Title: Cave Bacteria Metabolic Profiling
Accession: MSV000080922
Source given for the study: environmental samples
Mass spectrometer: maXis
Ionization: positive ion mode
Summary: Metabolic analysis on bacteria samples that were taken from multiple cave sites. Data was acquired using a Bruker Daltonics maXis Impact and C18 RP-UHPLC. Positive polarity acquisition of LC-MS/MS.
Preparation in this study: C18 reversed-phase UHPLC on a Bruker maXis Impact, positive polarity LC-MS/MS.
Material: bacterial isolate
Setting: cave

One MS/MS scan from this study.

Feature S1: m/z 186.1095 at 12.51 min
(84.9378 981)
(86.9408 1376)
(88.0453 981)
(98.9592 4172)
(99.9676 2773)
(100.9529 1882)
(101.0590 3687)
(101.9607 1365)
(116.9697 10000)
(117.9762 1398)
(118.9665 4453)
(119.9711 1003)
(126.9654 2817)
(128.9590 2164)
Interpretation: No confident formula. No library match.
